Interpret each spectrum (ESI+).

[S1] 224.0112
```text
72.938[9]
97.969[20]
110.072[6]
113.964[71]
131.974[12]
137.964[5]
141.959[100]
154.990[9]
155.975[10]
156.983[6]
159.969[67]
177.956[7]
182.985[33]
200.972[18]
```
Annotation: Likely inorganic or metal-containing ion. Confidence 0.80. Retention 1323 s.

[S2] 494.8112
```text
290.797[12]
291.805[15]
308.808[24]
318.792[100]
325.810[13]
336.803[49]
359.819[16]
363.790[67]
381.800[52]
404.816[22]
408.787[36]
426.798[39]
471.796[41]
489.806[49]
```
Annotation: Likely inorganic or metal-containing ion. Confidence 0.80. Retention 1324 s.

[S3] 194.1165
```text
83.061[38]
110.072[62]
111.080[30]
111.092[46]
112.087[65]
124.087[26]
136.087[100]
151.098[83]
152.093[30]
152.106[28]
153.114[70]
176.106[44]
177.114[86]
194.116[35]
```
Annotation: Tentative composition C11H16NO2+. This spectrum alone may not be enough to confirm it. Retention 1329 s.

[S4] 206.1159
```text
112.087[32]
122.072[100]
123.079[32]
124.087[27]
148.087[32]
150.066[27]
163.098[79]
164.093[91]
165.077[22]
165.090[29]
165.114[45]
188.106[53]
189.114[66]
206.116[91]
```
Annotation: Neutral losses: H2O to 188.106. Low-mass fragments fit 164.093 C7H10N5+, 148.087 C8H10N3+, 112.087 C5H10N3+. No formula scored well. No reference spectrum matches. Retention 1326 s.

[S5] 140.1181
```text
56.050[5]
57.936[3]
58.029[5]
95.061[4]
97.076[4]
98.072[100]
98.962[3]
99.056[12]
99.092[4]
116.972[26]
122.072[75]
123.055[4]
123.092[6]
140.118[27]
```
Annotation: The ion is C7H14N3+. Retention 1321 s.

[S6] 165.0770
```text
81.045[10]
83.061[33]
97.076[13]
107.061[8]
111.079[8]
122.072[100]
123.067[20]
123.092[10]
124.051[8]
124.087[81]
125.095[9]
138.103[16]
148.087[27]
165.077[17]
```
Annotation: Ion C7H9N4O+, likely [M+H]+ of C7H8N4O; structure open. Confidence 0.87. Retention 1325 s.
Peaks: 81.045: C4H5N2+ (loss of C3H4N2O); 83.061: C4H7N2+ (loss of C3H2N2O); 97.076: C5H9N2+ (loss of C2N2O); 107.061: C6H7N2+ (loss of CH2N2O); 122.072: C6H8N3+ (loss of HNCO); 123.067: C5H7N4+ (loss of C2H2O); 124.051: C5H6N3O+ (loss of C2H3N); 165.077: C7H9N4O+ precursor

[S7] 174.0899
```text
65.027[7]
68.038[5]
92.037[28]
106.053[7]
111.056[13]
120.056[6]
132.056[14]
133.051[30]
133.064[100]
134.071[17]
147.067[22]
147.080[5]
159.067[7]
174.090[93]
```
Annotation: Low-mass fragments fit 159.067 C8H7N4+, 147.067 C7H7N4+, 134.071 C7H8N3+, 133.051 C6H5N4+, 132.056 C7H6N3+, 120.056 C6H6N3+. No formula scored well. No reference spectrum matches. Retention 1330 s.

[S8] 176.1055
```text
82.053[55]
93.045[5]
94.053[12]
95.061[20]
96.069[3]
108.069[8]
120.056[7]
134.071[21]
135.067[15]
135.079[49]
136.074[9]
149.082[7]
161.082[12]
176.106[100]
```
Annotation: Low-mass fragments fit 161.082 C8H9N4+, 149.082 C7H9N4+, 135.067 C6H7N4+, 134.071 C7H8N3+, 120.056 C6H6N3+. No formula scored well. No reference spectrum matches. Retention 1321 s.

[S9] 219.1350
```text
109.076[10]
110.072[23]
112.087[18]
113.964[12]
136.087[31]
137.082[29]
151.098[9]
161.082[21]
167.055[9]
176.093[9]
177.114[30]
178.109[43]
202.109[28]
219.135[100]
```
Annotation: Tentative composition C10H15N6+. Confidence 0.74. Retention 1329 s.
Peaks: 109.076: C6H9N2+; 110.072: C5H8N3+; 112.087: C5H10N3+; 136.087: C7H10N3+ (loss of C3H5N3); 137.082: C6H9N4+ (loss of C4H6N2); 151.098: C7H11N4+ (loss of C3H4N2); 161.082: C8H9N4+ (loss of C2H6N2); 178.109: C8H12N5+ (loss of C2H3N); 202.109: C10H12N5+ (loss of NH3); 219.135: C10H15N6+ precursor

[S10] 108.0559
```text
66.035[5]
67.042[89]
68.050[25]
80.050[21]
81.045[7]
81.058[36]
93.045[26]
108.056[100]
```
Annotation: Ion C5H6N3+, likely [M+H]+ of C5H5N3; structure open. Confidence 0.78. Retention 1331 s.
Peaks: 66.035: C4H4N+ (loss of CH2N2); 68.050: C4H6N+ (loss of CN2); 81.045: C4H5N2+ (loss of HCN); 108.056: C5H6N3+ precursor

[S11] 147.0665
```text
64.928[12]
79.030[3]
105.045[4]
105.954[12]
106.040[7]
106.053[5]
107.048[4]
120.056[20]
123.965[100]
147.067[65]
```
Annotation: The ion is C7H7N4+. This scan alone may not settle the call. Retention 1319 s.

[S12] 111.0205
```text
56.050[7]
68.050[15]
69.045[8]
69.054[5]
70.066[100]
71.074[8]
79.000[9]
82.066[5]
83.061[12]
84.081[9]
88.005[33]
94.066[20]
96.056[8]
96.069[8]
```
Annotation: No formula scored well. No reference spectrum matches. Retention 1325 s.

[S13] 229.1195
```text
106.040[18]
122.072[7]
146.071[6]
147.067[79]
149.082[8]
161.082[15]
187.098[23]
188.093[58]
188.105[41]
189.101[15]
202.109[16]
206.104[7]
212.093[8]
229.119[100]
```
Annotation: Tentative composition C11H13N6+. Confidence 0.57. Retention 1322 s.
Peaks: 106.040: C5H4N3+; 122.072: C6H8N3+; 146.071: C8H8N3+ (loss of C3H5N3); 147.067: C7H7N4+ (loss of C4H6N2); 149.082: C7H9N4+ (loss of C4H4N2); 161.082: C8H9N4+ (loss of C3H4N2); 187.098: C10H11N4+ (loss of CH2N2); 188.093: C9H10N5+ (loss of C2H3N); 188.105: C10H12N4+•; 189.101: C9H11N5+•; 202.109: C10H12N5+ (loss of HCN); 212.093: C11H10N5+ (loss of NH3); 229.119: C11H13N6+ precursor

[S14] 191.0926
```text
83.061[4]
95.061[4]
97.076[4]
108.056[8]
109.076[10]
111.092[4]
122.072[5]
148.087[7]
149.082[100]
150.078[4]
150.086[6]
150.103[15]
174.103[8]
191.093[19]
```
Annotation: Ion C9H11N4O+, likely [M+H]+ of C9H10N4O; structure open. Confidence 0.80. Retention 1324 s.
Peaks: 97.076: C5H9N2+ (loss of C4H2N2O); 108.056: C5H6N3+ (loss of C4H5NO); 109.076: C6H9N2+ (loss of C3H2N2O); 122.072: C6H8N3+ (loss of C3H3NO); 148.087: C8H10N3+ (loss of HNCO); 149.082: C7H9N4+ (loss of C2H2O); 191.093: C9H11N4O+ precursor

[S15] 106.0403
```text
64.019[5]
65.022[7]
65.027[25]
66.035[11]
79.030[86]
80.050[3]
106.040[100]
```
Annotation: Ion C5H4N3+, likely [M+H]+ of C5H3N3; structure open. Confidence 0.79. Retention 1327 s.
Ranked candidates for C5H3N3 [M+H]+: pyridazine-3-carbonitrile, N#Cc1cccnn1: 4%; 2-pyrazol-4-ylideneacetonitrile, N#CC=C1C=NN=C1: 4%; pyrrolo[3,4-c]pyrazole, C1=NC=C2C=NN=C12: 4%; other: 88%
Peaks: 64.019: C4H2N+ (loss of CH2N2); 65.027: C4H3N+•; 66.035: C4H4N+ (loss of CN2); 79.030: C4H3N2+ (loss of HCN); 106.040: C5H4N3+ precursor

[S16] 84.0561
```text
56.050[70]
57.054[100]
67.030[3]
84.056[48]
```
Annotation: Ion C3H6N3+, likely [M+H]+ of C3H5N3; structure open. Retention 1324 s.

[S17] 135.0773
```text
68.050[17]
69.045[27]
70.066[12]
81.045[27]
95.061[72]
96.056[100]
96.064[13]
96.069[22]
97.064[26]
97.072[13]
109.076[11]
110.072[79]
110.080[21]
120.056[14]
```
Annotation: Neutral losses: 3 H2O to 81.045. Low-mass fragments fit 120.056 C6H6N3+, 70.066 C4H8N+, 69.045 C3H5N2+, 68.050 C4H6N+. No formula scored well. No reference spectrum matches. Retention 1320 s.

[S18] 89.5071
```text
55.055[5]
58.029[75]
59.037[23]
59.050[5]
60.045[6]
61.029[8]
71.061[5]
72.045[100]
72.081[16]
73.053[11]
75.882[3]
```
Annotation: No formula scored well. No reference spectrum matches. Retention 1324 s.

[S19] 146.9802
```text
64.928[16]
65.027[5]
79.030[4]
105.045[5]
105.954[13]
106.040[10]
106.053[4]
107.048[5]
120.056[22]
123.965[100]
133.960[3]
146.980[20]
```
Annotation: Likely magnesium adduct ion: MgC2H4N2O2Cl+. Confidence 0.69. Retention 1328 s.

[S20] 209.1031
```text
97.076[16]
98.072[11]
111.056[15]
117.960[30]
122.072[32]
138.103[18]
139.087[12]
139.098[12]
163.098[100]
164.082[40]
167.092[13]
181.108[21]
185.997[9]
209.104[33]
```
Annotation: Ion C9H13N4O2+, likely [M+H]+ of C9H12N4O2; structure open. Confidence 0.78. Retention 1329 s.
Peaks: 97.076: C5H9N2+; 98.072: C4H8N3+; 111.056: C5H7N2O+ (loss of C4H6N2O); 122.072: C6H8N3+ (loss of C3H5NO2); 138.103: C7H12N3+ (loss of C2HNO2); 139.087: C7H11N2O+ (loss of C2H2N2O); 139.098: C6H11N4+ (loss of C3H2O2); 163.098: C8H11N4+ (loss of CH2O2); 164.082: C8H10N3O+ (loss of CH3NO); 167.092: C7H11N4O+ (loss of C2H2O); 181.108: C8H13N4O+ (loss of CO); 209.104: C9H13N4O2+ precursor

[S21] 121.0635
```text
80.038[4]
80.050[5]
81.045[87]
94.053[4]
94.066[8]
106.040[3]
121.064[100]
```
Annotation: Low-mass fragments fit 81.045 C4H5N2+, 80.050 C5H6N+. No formula scored well. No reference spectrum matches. Retention 1325 s.

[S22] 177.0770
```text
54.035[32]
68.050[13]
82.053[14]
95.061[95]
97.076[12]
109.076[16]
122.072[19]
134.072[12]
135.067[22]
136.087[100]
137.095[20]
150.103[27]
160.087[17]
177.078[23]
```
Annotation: The ion is C8H9N4O+. Confidence 0.93. Retention 1323 s.
Peaks: 54.035: C3H4N+; 68.050: C4H6N+; 95.061: C5H7N2+ (loss of C3H2N2O); 109.076: C6H9N2+ (loss of C2N2O); 122.072: C6H8N3+ (loss of C2HNO); 134.072: C7H8N3+ (loss of HNCO); 135.067: C6H7N4+ (loss of C2H2O); 177.078: C8H9N4O+ precursor

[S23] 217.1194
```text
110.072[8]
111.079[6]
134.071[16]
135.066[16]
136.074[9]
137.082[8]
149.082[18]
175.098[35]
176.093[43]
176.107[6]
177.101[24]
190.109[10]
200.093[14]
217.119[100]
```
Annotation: Tentative composition C10H13N6+. Confidence 0.74. Retention 1331 s.
Peaks: 110.072: C5H8N3+; 134.071: C7H8N3+ (loss of C3H5N3); 135.066: C6H7N4+ (loss of C4H6N2); 136.074: C6H8N4+•; 137.082: C6H9N4+ (loss of C4H4N2); 149.082: C7H9N4+ (loss of C3H4N2); 175.098: C9H11N4+ (loss of CH2N2); 176.093: C8H10N5+ (loss of C2H3N); 176.107: C9H12N4+•; 177.101: C8H11N5+•; 190.109: C9H12N5+ (loss of HCN); 200.093: C10H10N5+ (loss of NH3); 217.119: C10H13N6+ precursor

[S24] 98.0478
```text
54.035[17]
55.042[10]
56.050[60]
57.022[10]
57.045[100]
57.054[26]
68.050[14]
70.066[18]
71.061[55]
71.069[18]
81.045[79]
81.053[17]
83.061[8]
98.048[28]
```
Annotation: Low-mass fragments fit 81.045 C4H5N2+, 68.050 C4H6N+, 57.045 C2H5N2+, 56.050 C3H6N+, 54.035 C3H4N+. No formula scored well. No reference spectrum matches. Retention 1319 s.

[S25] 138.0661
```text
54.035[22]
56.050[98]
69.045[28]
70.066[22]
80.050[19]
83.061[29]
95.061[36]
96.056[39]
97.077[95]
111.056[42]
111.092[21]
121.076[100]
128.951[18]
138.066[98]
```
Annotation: The ion is C6H8N3O+. Confidence 1.00. Retention 1318 s.
Peaks: 54.035: C3H4N+ (loss of C3H4N2O); 56.050: C3H6N+ (loss of C3H2N2O); 69.045: C3H5N2+ (loss of C3H3NO); 70.066: C4H8N+ (loss of C2N2O); 80.050: C5H6N+ (loss of CH2N2O); 83.061: C4H7N2+ (loss of C2HNO); 95.061: C5H7N2+ (loss of HNCO); 96.056: C4H6N3+ (loss of C2H2O); 111.056: C5H7N2O+ (loss of HCN); 138.066: C6H8N3O+ precursor

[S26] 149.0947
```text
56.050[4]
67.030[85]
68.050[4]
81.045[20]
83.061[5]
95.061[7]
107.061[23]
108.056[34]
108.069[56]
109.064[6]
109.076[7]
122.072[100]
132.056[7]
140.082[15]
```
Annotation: Low-mass fragments fit 122.072 C6H8N3+, 109.076 C6H9N2+, 108.056 C5H6N3+, 107.061 C6H7N2+, 95.061 C5H7N2+, 83.061 C4H7N2+, 81.045 C4H5N2+. No formula scored well. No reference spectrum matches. Retention 1330 s.

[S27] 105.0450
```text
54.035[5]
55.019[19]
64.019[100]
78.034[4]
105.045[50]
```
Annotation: Tentative composition C6H5N2+. May be an in-source fragment. Confidence 0.84. Retention 1323 s.
Peaks: 64.019: C4H2N+ (loss of C2H3N); 78.034: C5H4N+ (loss of HCN); 105.045: C6H5N2+ precursor

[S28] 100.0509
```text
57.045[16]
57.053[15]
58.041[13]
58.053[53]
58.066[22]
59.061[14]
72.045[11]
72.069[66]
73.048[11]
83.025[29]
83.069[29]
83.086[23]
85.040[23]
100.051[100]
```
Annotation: Neutral losses: NH3 to 83.025, C2H2O to 58.041, HNCO to 57.045. Low-mass fragments fit 85.040 C3H5N2O+, 83.025 C3H3N2O+, 72.045 C3H6NO+, 57.045 C2H5N2+. No formula scored well. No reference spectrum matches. Retention 1327 s.

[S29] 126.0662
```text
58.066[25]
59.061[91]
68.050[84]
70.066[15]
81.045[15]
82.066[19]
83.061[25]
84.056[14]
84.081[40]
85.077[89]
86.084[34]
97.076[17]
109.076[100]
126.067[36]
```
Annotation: Ion C5H8N3O+, likely [M+H]+ of C5H7N3O; structure open. Retention 1330 s.

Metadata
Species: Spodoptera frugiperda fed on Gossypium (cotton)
MS platform: Q Exactive
Preparation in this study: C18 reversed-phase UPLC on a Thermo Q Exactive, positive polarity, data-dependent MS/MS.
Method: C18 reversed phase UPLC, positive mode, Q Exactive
Material: larval midgut content
Project: Massive Cotton pos gutcontent faeces
